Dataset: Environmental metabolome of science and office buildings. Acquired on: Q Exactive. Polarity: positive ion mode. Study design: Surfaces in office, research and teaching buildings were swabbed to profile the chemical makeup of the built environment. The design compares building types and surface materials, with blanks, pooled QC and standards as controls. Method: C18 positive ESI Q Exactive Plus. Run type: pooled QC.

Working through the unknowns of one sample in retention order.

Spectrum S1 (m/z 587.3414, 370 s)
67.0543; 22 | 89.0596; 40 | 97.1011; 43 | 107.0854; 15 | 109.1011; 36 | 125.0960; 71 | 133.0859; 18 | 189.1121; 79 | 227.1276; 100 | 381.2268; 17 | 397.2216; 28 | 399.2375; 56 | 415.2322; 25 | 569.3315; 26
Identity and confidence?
Tentative composition C30H51O11+.
Annotated peaks: 569.3315 = C30H49O10+ loss of H2O; 415.2322 = C21H35O8+ loss of C9H16O3; 399.2375 = C21H35O7+ loss of C9H16O4; 397.2216 = C21H33O7+ loss of C9H18O4; 381.2268 = C21H33O6+; 227.1276 = C12H19O4+; 189.1121 = C9H17O4+; 133.0859 = C6H13O3+; 125.0960 = C8H13O+; 109.1011 = C8H13+; 107.0854 = C8H11+; 97.1011 = C7H13+; 89.0596 = C4H9O2+; 67.0543 = C5H7+

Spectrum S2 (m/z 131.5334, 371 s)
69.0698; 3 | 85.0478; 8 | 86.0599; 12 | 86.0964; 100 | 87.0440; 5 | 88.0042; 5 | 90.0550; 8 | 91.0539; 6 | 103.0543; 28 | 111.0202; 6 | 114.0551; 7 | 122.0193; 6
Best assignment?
Formula: undetermined. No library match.

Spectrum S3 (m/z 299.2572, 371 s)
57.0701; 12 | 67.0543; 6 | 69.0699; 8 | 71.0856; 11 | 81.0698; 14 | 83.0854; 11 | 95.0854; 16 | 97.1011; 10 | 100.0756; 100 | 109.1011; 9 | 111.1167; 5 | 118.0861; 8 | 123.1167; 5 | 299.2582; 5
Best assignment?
Ion formula C18H35O3+; adduct and structure open. Much of the strong signal is not assigned to this ion.

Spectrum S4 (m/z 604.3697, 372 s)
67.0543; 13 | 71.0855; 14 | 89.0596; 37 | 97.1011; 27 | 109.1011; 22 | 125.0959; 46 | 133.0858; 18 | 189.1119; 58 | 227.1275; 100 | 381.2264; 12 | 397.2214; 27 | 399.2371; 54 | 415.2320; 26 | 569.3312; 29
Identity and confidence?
Tentative composition C30H54NO11+.
Annotated peaks: 569.3312 = C30H49O10+ loss of H2O + NH3; 415.2320 = C21H35O8+ loss of C9H19NO3; 399.2371 = C21H35O7+; 397.2214 = C21H33O7+; 381.2264 = C21H33O6+; 227.1275 = C12H19O4+; 189.1119 = C9H17O4+; 133.0858 = C6H13O3+; 125.0959 = C8H13O+; 109.1011 = C8H13+; 97.1011 = C7H13+; 89.0596 = C4H9O2+; 71.0855 = C5H11+; 67.0543 = C5H7+

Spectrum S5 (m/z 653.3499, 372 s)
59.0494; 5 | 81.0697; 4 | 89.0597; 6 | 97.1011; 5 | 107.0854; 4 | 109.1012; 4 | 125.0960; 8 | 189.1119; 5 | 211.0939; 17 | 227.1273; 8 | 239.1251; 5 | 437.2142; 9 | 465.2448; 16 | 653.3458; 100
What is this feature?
By mass alone: 125.0960 C8H13O+, 109.1012 C8H13+, 107.0854 C8H11+, 97.1011 C7H13+, 89.0597 C4H9O2+, 81.0697 C6H9+, 59.0494 C3H7O+. Often a marker: 89.0597 (polyethylene glycol unit); isomers are possible. Candidate ion formulas, none certain: C32H54NaO12+ (score 0.27, explains 100%). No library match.

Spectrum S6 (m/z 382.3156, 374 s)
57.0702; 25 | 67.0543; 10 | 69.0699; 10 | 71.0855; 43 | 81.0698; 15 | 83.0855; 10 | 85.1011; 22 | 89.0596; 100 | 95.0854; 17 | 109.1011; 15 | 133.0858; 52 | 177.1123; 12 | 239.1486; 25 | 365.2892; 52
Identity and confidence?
[M+NH4]+ of C19H40O6; a weak lead is 3,6,9,12,15-Pentaoxatetracosan-1-ol, CCCCCCCCCOCCOCCOCCOCCOCCO or something close to it. Class: Organooxygen compounds.
Annotated peaks: 365.2892 = C19H41O6+ loss of NH3; 239.1486 = C10H23O6+ loss of C9H21N; 177.1123 = C8H17O4+; 133.0858 = C6H13O3+; 109.1011 = C8H13+; 95.0854 = C7H11+; 89.0596 = C4H9O2+; 85.1011 = C6H13+; 83.0855 = C6H11+; 81.0698 = C6H9+; 71.0855 = C5H11+; 69.0699 = C5H9+; 67.0543 = C5H7+; 57.0702 = C4H9+
Chance of each structure for C19H40O6 [M+NH4]+: 3,6,9,12,15-Pentaoxatetracosan-1-ol, CCCCCCCCCOCCOCCOCCOCCOCCO 0.31; CC(C)CCCCCCOCCOCCOCCOCCOCCO 0.06; CCC(C)CCCCCOCCOCCOCCOCCOCCO 0.05; not listed 0.58

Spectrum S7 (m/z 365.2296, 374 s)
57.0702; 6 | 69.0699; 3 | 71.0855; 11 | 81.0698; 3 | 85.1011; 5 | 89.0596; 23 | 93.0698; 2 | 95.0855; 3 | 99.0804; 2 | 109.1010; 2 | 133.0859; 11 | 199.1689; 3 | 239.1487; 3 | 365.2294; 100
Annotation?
C19H34NaO5+; most likely C19H34O5 as [M+Na]+. No structure assigned.
Annotated peaks: 365.2294 = precursor; 199.1689 = C12H23O2+ loss of C7H11NaO3; 109.1010 = C8H13+; 99.0804 = C6H11O+; 95.0855 = C7H11+; 93.0698 = C7H9+; 85.1011 = C6H13+; 81.0698 = C6H9+; 71.0855 = C5H11+; 69.0699 = C5H9+; 57.0702 = C4H9+

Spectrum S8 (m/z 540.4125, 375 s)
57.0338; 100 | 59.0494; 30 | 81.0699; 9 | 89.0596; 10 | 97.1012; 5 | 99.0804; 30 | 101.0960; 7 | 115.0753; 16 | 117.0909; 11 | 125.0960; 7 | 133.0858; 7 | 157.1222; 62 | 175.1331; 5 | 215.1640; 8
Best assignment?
C27H58NO9+; most likely C27H54O9 as [M+NH4]+. No structure assigned.
Annotated peaks: 215.1640 = C12H23O3+; 175.1331 = C9H19O3+; 157.1222 = C9H17O2+; 133.0858 = C6H13O3+; 125.0960 = C8H13O+; 117.0909 = C6H13O2+; 115.0753 = C6H11O2+; 101.0960 = C6H13O+; 99.0804 = C6H11O+; 97.1012 = C7H13+; 89.0596 = C4H9O2+; 81.0699 = C6H9+; 59.0494 = C3H7O+; 57.0338 = C3H5O+
Chance of each structure for C27H54O9 [M+NH4]+: C=CCOCC(C)OCC(C)OCC(C)OCC(C)OCC(C)OCC(C)OCC(C)OCC(C)O (in silico) 0.09; C=CCOC(C)COC(C)COC(C)COC(C)COC(C)COC(C)COC(C)COC(C)CO (in silico) 0.06; CCC(C)(C)C(=O)OCCCOCCCOCCCOCCCOCCCOCCCOCCCO 0.04; not listed 0.81

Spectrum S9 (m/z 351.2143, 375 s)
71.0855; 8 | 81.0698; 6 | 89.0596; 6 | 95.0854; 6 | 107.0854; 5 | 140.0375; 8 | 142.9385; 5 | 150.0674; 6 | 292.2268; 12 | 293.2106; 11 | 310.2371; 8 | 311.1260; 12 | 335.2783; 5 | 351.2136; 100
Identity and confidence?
Tentative composition C18H32NaO5+.
Annotated peaks: 351.2136 = precursor; 293.2106 = C18H29O3+ loss of H3NaO2; 150.0674 = C9H10O2+•; 107.0854 = C8H11+; 95.0854 = C7H11+; 81.0698 = C6H9+; 71.0855 = C5H11+

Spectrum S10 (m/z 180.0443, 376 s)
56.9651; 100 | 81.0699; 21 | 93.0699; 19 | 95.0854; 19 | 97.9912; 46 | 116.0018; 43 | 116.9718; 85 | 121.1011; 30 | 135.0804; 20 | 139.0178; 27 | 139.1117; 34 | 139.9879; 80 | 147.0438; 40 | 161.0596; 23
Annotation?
Formula: undetermined. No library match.

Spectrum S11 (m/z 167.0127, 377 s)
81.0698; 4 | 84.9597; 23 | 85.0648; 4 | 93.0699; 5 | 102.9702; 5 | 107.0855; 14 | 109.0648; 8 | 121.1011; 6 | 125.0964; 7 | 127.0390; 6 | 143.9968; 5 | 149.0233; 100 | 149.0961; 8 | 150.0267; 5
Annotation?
Likely inorganic or metal-containing ion. A better scan would help confirm this.

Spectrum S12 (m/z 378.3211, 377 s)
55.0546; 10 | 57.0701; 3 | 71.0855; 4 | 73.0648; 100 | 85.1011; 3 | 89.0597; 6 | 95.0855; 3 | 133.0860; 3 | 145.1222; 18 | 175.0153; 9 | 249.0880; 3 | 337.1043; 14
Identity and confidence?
Tentative composition C20H44NO5+.
Annotated peaks: 145.1222 = C8H17O2+; 73.0648 = C4H9O+; 55.0546 = C4H7+

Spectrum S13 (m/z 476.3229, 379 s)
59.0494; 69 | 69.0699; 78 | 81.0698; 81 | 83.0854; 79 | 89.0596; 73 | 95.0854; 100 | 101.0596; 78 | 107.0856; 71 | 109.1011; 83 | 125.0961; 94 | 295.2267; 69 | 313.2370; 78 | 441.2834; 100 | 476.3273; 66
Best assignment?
C24H46NO8+; most likely C24H42O8 as [M+NH4]+. No structure assigned. A better scan would help confirm this.
Annotated peaks: 441.2834 = C24H41O7+ loss of H2O + NH3; 313.2370 = C18H33O4+ loss of C6H13NO4; 295.2267 = C18H31O3+ loss of C6H15NO5; 125.0961 = C8H13O+; 109.1011 = C8H13+; 107.0856 = C8H11+; 101.0596 = C5H9O2+; 95.0854 = C7H11+; 89.0596 = C4H9O2+; 83.0854 = C6H11+; 81.0698 = C6H9+; 69.0699 = C5H9+; 59.0494 = C3H7O+

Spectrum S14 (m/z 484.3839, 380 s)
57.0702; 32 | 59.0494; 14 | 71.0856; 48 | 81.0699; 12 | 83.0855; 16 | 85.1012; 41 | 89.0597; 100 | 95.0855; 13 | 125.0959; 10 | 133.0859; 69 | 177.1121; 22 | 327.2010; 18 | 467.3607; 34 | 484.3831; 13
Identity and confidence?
[M+NH4]+ of C24H50O8; a weak lead is CCCCCCCCCCOCCOCCOCCOCCOCCOCCOCCO or something close to it. Class: Organooxygen compounds.
Annotated peaks: 484.3831 = precursor; 327.2010 = C14H31O8+ loss of C10H23N; 177.1121 = C8H17O4+; 133.0859 = C6H13O3+; 125.0959 = C8H13O+; 95.0855 = C7H11+; 89.0597 = C4H9O2+; 85.1012 = C6H13+; 83.0855 = C6H11+; 81.0699 = C6H9+; 71.0856 = C5H11+; 59.0494 = C3H7O+; 57.0702 = C4H9+
Chance of each structure for C24H50O8 [M+NH4]+: CCCCCCCCCCOCCOCCOCCOCCOCCOCCOCCO 0.64; not listed 0.36

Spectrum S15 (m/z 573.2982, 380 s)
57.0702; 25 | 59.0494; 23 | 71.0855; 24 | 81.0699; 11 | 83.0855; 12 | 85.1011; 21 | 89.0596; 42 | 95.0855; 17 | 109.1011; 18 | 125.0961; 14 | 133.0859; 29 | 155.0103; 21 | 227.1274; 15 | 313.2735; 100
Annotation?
By mass alone: 133.0859 C6H13O3+, 125.0961 C8H13O+, 109.1011 C8H13+, 95.0855 C7H11+, 89.0596 C4H9O2+, 85.1011 C6H13+, 83.0855 C6H11+, 81.0699 C6H9+, 71.0855 C5H11+, 59.0494 C3H7O+, 57.0702 C4H9+. Often a marker: 133.0859 (polyethylene glycol unit), 89.0596 (polyethylene glycol unit); isomers are possible. Candidate ion formulas, none certain: C32H46O7P+ (score 0.10, explains 96%). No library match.
